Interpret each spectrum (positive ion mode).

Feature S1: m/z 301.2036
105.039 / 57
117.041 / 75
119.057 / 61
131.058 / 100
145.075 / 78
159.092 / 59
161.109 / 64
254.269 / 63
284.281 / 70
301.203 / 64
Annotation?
Unassigned. Retention time: 290 s.

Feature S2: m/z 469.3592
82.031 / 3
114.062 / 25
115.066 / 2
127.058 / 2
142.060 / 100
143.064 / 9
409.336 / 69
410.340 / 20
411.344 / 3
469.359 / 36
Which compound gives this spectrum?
Precursor loses C2H4O2 to 409.336. Small ions: 142.060 C5H8N3O2+. Retention time: 291 s.

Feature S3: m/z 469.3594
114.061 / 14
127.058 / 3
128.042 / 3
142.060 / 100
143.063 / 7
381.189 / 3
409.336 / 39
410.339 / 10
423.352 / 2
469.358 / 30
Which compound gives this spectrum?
Precursor loses C2H4O2 to 409.336. Small ions: 142.060 C5H8N3O2+. Retention time: 295 s.

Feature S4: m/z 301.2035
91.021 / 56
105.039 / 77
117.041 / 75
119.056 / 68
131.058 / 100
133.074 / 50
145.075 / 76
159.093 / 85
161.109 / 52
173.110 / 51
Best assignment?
Not annotated. Retention time: 295 s.

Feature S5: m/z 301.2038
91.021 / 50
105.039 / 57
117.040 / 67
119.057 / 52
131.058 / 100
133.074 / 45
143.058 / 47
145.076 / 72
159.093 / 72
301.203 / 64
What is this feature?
No annotation. Retention time: 297 s.

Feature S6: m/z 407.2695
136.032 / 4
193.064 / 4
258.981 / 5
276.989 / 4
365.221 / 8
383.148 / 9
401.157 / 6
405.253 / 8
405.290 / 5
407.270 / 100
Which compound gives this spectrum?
Precursor loses C3H6 to 365.221. Retention time: 300 s.

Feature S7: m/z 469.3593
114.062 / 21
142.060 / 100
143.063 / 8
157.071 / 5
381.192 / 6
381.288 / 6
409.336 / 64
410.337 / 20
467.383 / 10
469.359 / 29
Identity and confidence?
Precursor loses C2H4O2 to 409.336. Small ions: 142.060 C5H8N3O2+. Retention time: 305 s.

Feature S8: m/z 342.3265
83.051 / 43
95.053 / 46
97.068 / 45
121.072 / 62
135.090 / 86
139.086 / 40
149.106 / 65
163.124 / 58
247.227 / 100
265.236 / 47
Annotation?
Not annotated. Retention time: 306 s.

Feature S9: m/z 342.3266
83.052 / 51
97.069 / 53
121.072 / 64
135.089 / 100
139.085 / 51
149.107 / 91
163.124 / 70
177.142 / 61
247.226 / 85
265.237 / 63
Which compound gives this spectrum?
No confident match or formula. Retention time: 314 s.

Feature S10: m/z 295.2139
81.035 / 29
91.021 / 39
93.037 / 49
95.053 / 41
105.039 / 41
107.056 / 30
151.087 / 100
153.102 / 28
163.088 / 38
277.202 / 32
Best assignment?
Precursor loses H2O to 277.202. Retention time: 317 s.

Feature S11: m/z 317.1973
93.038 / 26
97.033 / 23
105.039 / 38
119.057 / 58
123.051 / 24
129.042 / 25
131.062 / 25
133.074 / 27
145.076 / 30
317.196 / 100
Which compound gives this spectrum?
Small ions: 145.076 C9H9N2+. Retention time: 317 s.

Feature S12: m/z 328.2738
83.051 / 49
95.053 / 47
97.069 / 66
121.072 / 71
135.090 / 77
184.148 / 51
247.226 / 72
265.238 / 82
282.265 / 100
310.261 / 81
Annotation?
Precursor loses H2O to 310.261, CH2O2 to 282.265. Retention time: 318 s.

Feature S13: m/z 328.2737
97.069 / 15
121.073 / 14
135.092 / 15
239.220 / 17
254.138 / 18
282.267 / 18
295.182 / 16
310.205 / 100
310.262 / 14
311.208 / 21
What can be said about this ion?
Precursor loses CH2O2 to 282.267. Retention time: 322 s.

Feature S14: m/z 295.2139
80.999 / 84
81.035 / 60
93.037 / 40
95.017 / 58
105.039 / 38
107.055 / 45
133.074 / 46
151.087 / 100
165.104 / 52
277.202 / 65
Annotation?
Precursor loses H2O to 277.202. Retention time: 324 s.

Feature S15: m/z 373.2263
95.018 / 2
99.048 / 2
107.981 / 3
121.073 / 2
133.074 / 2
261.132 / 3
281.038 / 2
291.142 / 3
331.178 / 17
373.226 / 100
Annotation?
Precursor loses C3H6 to 331.178. Retention time: 328 s.

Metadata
Organism or sample type: Rivulariaceae (cyanobacteria)
Acquired on: maXis
Extract: crude extract
Method: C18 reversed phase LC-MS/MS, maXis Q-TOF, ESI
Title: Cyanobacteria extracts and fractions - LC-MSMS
Tags: Rivulariaceae, Cyanobacteria
Accession: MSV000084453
